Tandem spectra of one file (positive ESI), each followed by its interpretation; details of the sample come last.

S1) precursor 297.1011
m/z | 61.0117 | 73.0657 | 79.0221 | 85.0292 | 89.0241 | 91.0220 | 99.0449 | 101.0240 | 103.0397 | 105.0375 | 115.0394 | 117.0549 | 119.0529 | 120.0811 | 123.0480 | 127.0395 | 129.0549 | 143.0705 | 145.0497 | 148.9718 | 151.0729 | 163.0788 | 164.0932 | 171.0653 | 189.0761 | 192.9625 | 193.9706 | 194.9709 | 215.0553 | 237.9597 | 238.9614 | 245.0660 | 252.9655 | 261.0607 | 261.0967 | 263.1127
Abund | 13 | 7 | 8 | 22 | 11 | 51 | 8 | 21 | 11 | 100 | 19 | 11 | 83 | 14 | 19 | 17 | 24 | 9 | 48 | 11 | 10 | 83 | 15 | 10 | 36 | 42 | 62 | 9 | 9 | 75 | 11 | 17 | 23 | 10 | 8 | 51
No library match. Tentative formulas, best first: C11H21O7S+, score 0.13. By mass alone: 120.0811 C8H10N+, 117.0549 C5H9O3+, 115.0394 C5H7O3+, 103.0397 C4H7O3+, 101.0240 C4H5O3+, 99.0449 C5H7O2+, 89.0241 C3H5O3+, 85.0292 C4H5O2+, 73.0657 C4H9O+. Observed at 100 s.

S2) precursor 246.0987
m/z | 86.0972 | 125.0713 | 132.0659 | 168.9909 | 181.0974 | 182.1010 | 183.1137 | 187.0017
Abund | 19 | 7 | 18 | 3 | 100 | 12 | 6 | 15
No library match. No confident formula. By mass alone: 132.0659 C5H10NO3+, 86.0972 C5H12N+. Often a marker: 86.0972 (leucine or isoleucine immonium); isomers are possible. Observed at 100 s.

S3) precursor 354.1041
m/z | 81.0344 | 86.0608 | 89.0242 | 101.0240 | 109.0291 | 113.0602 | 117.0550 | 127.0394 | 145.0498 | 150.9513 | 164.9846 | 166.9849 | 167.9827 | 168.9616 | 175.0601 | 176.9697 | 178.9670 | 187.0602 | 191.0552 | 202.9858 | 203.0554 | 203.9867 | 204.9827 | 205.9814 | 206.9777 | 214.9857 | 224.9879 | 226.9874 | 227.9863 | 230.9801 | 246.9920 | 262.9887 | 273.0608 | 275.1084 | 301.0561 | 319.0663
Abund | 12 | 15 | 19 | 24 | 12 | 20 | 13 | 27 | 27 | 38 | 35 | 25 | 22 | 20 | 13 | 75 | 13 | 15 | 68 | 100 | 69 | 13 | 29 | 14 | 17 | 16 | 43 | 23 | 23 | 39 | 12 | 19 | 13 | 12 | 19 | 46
ann | C5H5O+ | - | C3H5O3+ | C4H5O3+ | C6H5O2+ | C6H9O2+ | C5H9O3+ | C6H7O3+ | C6H9O4+ | - | - | - | - | C2HO9+ (C10H19NO2 lost) | C7H11O5+ (C5H9NO6 lost) | - | - | C8H11O5+ (C4H9NO6 lost) | C7H11O6+ (C5H9NO5 lost) | - | C8H11O6+ (C4H9NO5 lost) | - | C2H5O11+ (C10H15N lost) | - | C5H3O9+ (C7H17NO2 lost) | - | C5H5O10+ (C7H15NO lost) | - | - | - | - | - | C11H13O8+ (CH7NO3 lost) | - | C12H13O9+ (2 H2O + NH3 lost) | C12H15O10+ (H2O + NH3 lost)
Ion formula probably C12H20NO11+. This scan alone may not settle the call. Confidence 0.61. Observed at 97 s.

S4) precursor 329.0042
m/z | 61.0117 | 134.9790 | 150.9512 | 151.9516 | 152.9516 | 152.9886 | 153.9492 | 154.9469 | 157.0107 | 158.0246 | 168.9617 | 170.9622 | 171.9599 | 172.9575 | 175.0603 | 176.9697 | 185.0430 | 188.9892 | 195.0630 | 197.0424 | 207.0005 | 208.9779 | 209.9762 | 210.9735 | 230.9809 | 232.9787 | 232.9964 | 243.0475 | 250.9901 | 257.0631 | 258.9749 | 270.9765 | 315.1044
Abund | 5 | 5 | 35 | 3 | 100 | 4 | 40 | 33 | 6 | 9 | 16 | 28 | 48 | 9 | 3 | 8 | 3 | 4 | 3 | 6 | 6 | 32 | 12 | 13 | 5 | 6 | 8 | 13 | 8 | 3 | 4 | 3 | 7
Likely inorganic or metal-containing ion. Confidence 0.65. Observed at 102 s.

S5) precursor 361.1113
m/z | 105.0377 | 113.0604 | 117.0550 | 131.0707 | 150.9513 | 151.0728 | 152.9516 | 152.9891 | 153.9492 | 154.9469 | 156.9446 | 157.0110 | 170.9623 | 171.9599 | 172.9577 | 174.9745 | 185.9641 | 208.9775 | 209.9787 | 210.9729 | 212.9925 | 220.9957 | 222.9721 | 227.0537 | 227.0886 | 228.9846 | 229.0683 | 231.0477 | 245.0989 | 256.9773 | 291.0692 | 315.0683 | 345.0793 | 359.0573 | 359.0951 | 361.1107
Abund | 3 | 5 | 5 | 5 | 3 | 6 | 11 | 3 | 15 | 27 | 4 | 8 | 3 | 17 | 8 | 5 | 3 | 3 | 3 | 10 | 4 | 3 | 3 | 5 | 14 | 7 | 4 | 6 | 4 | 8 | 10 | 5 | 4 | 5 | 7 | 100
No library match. No confident formula. By mass alone: 117.0550 C5H9O3+, 113.0604 C6H9O2+. Observed at 98 s.

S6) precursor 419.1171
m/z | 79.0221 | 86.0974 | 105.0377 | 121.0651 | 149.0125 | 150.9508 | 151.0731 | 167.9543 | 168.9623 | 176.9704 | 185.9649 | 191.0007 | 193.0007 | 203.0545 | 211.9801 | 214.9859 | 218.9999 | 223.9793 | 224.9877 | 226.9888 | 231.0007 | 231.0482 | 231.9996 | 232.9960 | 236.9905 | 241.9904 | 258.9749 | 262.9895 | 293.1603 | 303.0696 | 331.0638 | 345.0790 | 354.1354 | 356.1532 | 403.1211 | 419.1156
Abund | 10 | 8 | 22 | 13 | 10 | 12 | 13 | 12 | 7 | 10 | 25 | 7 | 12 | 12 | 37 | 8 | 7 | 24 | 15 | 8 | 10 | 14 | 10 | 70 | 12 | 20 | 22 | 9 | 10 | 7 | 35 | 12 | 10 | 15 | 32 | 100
Likely metal adduct ion. Confidence 0.55. Observed at 97 s.

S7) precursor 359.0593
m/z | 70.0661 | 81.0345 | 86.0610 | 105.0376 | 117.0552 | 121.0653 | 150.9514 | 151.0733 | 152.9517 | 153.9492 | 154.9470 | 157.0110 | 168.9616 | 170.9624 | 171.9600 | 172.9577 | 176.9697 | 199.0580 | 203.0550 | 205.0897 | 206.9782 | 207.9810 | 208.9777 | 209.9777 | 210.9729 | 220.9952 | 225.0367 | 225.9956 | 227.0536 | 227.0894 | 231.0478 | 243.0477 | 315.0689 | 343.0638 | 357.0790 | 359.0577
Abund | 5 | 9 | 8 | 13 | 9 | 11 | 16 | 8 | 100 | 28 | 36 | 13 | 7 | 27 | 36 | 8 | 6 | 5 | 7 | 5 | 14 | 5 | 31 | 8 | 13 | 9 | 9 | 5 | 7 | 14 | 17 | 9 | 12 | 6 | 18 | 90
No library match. No confident formula. By mass alone: 117.0552 C5H9O3+, 86.0610 C4H8NO+, 81.0345 C5H5O+. Observed at 96 s.

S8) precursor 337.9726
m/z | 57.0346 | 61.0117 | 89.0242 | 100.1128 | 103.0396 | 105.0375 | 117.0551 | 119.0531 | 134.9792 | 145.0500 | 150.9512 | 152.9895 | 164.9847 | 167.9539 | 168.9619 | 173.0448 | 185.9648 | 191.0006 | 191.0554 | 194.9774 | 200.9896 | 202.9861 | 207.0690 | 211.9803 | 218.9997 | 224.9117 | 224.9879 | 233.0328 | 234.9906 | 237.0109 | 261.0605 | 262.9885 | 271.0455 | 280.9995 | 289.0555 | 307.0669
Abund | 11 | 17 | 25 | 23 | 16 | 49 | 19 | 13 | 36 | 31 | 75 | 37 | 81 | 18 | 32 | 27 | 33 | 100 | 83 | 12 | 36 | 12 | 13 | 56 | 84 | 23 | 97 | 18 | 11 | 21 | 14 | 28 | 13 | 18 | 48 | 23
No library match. No confident formula. By mass alone: 117.0551 C5H9O3+, 103.0396 C4H7O3+, 100.1128 C6H14N+, 89.0242 C3H5O3+, 57.0346 C3H5O+. Observed at 97 s.

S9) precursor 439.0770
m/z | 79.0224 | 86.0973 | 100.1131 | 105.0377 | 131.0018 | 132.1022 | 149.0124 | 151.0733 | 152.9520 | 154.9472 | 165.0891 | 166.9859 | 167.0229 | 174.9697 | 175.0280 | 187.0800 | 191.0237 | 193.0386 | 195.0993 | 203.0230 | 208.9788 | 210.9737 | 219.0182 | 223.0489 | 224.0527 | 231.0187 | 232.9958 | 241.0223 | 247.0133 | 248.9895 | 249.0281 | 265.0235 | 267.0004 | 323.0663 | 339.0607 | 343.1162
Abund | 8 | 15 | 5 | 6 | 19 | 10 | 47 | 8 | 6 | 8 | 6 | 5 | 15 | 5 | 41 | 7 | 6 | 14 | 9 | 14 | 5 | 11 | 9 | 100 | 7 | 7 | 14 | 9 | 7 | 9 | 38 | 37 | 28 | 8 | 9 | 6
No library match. No confident formula. By mass alone: 100.1131 C6H14N+, 86.0973 C5H12N+. Observed at 99 s.

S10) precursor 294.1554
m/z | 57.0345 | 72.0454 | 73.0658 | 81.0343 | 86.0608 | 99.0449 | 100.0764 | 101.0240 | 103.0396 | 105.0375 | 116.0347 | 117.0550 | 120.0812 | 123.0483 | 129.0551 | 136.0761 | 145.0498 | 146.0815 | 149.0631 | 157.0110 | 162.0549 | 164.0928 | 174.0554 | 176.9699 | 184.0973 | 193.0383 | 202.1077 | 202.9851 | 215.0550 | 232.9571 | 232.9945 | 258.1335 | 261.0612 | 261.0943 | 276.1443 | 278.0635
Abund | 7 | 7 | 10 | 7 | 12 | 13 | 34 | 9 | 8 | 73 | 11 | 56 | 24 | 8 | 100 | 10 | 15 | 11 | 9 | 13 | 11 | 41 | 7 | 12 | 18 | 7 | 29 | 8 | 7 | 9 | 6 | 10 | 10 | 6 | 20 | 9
ann | C3H5O+ | C3H6NO+ | C4H9O+ | C5H5O+ | C4H8NO+ | C5H7O2+ (C7H17NO5 lost) | C5H10NO+ (C7H14O6 lost) | C4H5O3+ (C8H19NO4 lost) | C4H7O3+ (C8H17NO4 lost) | - | C4H6NO3+ (C8H18O4 lost) | C5H9O3+ (C7H15NO4 lost) | C8H10N+ (C4H14O7 lost) | - | C6H9O3+ (C6H15NO4 lost) | C8H10NO+ (C4H14O6 lost) | C6H9O4+ (C6H15NO3 lost) | C6H12NO3+ (C6H12O4 lost) | - | - | C9H8NO2+ (C3H16O5 lost) | C6H14NO4+ (C6H10O3 lost) | - | - | C9H14NO3+ (C3H10O4 lost) | - | C9H16NO4+ (C3H8O3 lost) | - | - | - | - | C12H20NO5+ (2 H2O lost) | - | - | C12H22NO6+ (H2O lost) | -
Ion formula probably C12H24NO7+. Confidence 0.76. Observed at 98 s.

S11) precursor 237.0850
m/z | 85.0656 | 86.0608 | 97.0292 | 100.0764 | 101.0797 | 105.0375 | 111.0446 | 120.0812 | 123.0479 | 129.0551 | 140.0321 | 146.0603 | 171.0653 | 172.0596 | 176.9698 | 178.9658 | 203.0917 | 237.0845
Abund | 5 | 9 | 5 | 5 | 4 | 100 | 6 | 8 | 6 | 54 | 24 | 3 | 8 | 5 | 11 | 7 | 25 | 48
Ion formula probably C9H14N2NaO4+. This ion alone may not settle the call. Much of the strong signal is not assigned to this ion. Observed at 102 s.

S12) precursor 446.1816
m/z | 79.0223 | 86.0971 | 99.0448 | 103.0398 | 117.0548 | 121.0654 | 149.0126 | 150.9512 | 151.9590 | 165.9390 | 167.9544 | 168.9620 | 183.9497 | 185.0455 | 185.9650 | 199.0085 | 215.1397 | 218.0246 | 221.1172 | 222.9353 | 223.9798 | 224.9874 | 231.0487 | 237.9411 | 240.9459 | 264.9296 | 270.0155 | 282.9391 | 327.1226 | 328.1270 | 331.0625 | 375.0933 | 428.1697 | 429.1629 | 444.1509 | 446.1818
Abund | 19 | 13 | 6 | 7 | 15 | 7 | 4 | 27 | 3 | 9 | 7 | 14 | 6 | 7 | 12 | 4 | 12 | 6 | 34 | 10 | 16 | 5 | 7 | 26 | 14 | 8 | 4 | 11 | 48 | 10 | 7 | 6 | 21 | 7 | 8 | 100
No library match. No confident formula. By mass alone: 121.0654 C8H9O+, 117.0548 C5H9O3+, 103.0398 C4H7O3+, 99.0448 C5H7O2+, 86.0971 C5H12N+. Often a marker: 86.0971 (leucine or isoleucine immonium); isomers are possible. Observed at 100 s.

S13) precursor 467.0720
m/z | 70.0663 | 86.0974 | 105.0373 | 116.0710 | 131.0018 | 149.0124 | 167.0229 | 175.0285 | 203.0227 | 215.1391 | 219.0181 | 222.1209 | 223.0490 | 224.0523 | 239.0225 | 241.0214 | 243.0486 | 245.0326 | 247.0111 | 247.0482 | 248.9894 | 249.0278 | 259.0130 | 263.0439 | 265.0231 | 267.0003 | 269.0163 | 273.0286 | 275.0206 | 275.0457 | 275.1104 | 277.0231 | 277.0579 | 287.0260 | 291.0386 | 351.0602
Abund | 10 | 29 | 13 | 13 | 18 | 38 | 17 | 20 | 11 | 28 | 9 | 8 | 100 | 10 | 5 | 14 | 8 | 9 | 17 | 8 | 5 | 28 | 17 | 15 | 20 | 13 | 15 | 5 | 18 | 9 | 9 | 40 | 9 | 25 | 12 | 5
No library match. No confident formula. By mass alone: 116.0710 C5H10NO2+, 86.0974 C5H12N+, 70.0663 C4H8N+. Often a marker: 86.0974 (leucine or isoleucine immonium); isomers are possible. Observed at 101 s.

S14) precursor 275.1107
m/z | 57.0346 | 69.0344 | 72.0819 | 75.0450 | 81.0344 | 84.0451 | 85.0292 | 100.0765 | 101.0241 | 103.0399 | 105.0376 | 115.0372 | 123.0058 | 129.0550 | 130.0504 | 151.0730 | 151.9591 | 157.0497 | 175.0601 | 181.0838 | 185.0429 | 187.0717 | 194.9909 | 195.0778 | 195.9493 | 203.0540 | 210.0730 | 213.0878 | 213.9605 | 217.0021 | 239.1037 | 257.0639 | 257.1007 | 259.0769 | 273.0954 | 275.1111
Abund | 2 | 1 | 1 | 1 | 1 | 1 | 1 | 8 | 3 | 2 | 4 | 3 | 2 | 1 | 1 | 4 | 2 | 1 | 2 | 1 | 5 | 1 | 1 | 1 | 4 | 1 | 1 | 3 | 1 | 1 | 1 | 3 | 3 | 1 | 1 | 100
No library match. No confident formula. Mass differences fit H2O to 257.1007. By mass alone: 130.0504 C5H8NO3+, 103.0399 C4H7O3+, 100.0765 C5H10NO+, 85.0292 C4H5O2+, 84.0451 C4H6NO+, 81.0344 C5H5O+, 75.0450 C3H7O2+, 72.0819 C4H10N+, 69.0344 C4H5O+, 57.0346 C3H5O+. Observed at 96 s.

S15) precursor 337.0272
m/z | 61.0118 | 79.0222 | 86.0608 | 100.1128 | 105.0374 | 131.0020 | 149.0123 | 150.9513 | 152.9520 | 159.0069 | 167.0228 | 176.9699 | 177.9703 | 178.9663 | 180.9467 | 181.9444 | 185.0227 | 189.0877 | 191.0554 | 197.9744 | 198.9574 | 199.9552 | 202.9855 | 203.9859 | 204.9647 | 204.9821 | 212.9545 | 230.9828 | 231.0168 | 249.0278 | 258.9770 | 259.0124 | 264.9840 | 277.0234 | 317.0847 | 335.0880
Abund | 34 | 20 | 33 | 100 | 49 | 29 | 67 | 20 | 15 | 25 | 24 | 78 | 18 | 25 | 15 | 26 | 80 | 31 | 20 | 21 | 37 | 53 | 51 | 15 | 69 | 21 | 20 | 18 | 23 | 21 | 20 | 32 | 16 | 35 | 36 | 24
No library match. No confident formula. By mass alone: 100.1128 C6H14N+, 86.0608 C4H8NO+. Observed at 99 s.

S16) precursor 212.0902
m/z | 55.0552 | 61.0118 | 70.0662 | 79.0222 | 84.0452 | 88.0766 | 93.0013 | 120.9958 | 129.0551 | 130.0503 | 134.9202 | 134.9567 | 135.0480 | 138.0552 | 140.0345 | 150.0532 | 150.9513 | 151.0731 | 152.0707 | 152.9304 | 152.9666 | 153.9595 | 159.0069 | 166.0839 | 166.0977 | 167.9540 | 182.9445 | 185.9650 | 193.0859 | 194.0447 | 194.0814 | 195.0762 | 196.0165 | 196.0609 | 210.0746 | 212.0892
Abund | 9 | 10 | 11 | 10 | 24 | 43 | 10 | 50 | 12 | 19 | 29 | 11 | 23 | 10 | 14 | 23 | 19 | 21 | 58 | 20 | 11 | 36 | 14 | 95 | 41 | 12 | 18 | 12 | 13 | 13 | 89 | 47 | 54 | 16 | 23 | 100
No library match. No confident formula. Mass differences fit H2O to 194.0814, C2H4O2 to 152.0707. By mass alone: 166.0977 C8H12N3O+, 140.0345 C6H6NO3+, 130.0503 C5H8NO3+, 88.0766 C4H10NO+, 84.0452 C4H6NO+, 70.0662 C4H8N+, 55.0552 C4H7+. Often a marker: 84.0452 (glutamate or glutamine fragment); isomers are possible. Observed at 102 s.

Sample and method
Organism: Fusarium fujikuroi
MS platform: Q Exactive
Material: culture extract
Medium: low-nitrogen ICI medium (6 mM NH4NO3)
Treatment: unconditioned medium control
Title: Fusarium
Keywords: Co-Culture 10% ICI 100% ICI
MassIVE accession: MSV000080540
